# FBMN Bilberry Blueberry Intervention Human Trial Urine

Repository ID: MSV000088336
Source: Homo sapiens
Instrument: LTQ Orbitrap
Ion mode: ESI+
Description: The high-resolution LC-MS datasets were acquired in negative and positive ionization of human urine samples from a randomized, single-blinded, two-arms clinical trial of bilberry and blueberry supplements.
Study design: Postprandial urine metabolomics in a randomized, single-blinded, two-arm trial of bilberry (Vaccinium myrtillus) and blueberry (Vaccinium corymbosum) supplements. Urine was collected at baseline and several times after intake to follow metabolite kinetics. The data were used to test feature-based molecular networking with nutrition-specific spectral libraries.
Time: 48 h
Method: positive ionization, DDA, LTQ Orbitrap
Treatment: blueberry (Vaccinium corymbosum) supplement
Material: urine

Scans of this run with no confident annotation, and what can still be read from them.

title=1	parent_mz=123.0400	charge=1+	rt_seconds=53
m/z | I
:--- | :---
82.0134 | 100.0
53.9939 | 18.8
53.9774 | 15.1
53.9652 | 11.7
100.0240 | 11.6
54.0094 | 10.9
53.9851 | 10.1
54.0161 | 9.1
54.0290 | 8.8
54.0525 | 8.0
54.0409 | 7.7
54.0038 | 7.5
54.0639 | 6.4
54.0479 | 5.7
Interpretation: Best ion formula, uncertain: C2H7N2O4+.

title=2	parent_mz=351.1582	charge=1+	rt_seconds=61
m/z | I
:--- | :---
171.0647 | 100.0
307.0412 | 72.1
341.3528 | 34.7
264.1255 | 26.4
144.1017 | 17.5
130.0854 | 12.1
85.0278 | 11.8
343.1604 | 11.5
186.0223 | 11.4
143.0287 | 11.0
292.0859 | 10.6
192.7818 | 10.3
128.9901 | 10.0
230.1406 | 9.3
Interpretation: No confident formula. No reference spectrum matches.

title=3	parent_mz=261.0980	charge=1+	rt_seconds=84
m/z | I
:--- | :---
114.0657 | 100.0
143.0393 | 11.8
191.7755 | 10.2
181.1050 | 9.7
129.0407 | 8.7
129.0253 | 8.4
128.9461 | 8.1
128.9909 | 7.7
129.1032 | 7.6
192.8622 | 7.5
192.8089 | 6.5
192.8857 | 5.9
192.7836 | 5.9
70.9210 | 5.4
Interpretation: Best ion formula, uncertain: C12H13N4O3+. (p = 0.52).
Assigned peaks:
m/z 114.0657 C4H8N3O+

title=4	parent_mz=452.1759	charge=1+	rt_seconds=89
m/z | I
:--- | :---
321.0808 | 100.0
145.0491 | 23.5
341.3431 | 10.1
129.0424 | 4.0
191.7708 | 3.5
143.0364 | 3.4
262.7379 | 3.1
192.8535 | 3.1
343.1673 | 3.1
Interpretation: Best ion formula, uncertain: C18H30NO12+. (p = 0.54).
Assigned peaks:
m/z 321.0808 C12H17O10+
m/z 145.0491 C6H9O4+

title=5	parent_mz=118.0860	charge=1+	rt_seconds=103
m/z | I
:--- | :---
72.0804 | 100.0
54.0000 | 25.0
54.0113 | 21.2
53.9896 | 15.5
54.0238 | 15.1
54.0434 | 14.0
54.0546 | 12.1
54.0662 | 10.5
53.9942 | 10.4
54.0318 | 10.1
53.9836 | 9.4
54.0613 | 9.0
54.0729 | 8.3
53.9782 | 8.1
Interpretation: Ion formula C5H12NO2+; adduct and structure open.

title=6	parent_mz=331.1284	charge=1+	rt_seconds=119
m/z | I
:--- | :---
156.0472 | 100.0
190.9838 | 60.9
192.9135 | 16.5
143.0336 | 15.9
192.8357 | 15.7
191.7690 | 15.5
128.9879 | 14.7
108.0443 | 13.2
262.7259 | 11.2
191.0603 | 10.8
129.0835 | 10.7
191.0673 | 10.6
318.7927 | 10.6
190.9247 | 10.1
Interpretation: No confident formula. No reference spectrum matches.

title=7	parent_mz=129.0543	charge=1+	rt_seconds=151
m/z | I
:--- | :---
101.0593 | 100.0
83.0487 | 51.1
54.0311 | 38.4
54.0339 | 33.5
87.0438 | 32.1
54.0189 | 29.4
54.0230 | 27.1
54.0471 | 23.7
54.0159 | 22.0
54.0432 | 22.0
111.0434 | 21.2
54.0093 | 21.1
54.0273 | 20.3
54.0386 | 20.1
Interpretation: Ion formula C6H9O3+; adduct and structure open. Much of the strong signal is not assigned to this ion.

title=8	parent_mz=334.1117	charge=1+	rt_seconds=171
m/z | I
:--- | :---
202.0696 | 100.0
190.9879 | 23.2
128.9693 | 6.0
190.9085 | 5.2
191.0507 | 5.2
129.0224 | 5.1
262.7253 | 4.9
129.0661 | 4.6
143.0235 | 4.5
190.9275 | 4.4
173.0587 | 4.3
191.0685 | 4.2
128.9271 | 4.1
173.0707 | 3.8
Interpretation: [M+Na]+ of C12H17N5O5; a weak lead is N2,N2-Dimethylguanosine, CN(C)c1nc2c(ncn2C2OC(CO)C(O)C2O)c(=O)[nH]1 or something close to it. Likely class: Purine nucleosides. Another ion of the same compound would help confirm this. (p = 0.59).
Assigned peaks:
m/z 202.0696 C7H9N5NaO+
m/z 129.0661 C5H9N2O2+

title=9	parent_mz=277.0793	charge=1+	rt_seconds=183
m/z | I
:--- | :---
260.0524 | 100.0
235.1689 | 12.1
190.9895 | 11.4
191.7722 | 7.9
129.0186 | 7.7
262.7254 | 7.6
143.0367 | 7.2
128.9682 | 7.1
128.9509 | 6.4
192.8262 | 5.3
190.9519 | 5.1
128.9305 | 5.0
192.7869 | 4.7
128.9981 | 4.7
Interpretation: [M+Na]+ of C11H14N2O5; a weak lead is Cc1occc1C(=O)NC(CCC(N)=O)C(=O)O or something close to it. Another ion of the same compound would help confirm this. (p = 0.50).
Assigned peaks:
m/z 260.0524 C11H11NNaO5+ (loss of NH3)
m/z 129.0186 C5H5O4+

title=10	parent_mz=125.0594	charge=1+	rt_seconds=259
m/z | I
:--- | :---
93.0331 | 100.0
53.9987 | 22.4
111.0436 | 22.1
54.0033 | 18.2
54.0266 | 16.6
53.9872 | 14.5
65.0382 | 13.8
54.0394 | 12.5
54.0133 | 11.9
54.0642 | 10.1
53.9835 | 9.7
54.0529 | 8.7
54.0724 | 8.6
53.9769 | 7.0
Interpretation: Ion formula C7H9O2+; adduct and structure open.

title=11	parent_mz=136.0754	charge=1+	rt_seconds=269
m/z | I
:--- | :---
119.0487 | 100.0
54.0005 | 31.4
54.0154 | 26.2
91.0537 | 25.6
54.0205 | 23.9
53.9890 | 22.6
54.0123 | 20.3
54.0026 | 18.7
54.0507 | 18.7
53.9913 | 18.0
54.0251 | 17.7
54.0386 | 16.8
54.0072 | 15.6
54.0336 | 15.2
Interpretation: Ion formula C8H10NO+; adduct and structure open. Much of the strong signal is not assigned to this ion.

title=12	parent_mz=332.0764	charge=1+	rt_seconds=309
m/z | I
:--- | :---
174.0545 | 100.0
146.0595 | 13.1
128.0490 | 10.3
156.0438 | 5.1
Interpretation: Best ion formula, uncertain: C16H14NO7+. (p = 0.76).
Assigned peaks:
m/z 174.0545 C10H8NO2+
m/z 156.0438 C10H6NO+
m/z 146.0595 C9H8NO+
m/z 128.0490 C9H6N+

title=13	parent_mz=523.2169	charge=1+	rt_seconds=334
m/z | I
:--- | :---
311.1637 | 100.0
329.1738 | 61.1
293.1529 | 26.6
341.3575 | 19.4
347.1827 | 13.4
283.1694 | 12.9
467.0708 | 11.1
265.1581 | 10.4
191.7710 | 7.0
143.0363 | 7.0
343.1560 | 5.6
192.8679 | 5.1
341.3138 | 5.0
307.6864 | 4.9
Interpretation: Likely formula C26H34O11 ([M+H]+, ion C26H35O11+). (p = 0.80).
Assigned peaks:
m/z 329.1738 C20H25O4+
m/z 311.1637 C20H23O3+
m/z 293.1529 C20H21O2+
m/z 283.1694 C19H23O2+
m/z 265.1581 C19H21O+

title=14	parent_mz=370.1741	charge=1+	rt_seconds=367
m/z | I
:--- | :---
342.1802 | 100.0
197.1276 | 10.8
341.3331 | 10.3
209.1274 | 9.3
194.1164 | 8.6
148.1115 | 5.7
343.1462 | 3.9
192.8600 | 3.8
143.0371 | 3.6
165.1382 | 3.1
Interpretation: Best ion formula, uncertain: C20H24N3O4+. A better scan would help confirm this. (p = 0.75).
Assigned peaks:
m/z 342.1802 C19H24N3O3+ (loss of CO)
m/z 209.1274 C11H17N2O2+
m/z 197.1276 C10H17N2O2+
m/z 194.1164 C11H16NO2+
m/z 148.1115 C10H14N+

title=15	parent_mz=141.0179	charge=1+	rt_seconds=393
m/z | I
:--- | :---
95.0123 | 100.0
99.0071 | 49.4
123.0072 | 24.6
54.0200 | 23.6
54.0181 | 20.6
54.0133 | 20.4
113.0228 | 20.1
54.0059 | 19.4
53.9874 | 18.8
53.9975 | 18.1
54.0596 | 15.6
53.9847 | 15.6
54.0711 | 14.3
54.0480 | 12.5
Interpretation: Ion formula C6H5O4+; adduct and structure open. Much of the strong signal is not assigned to this ion.
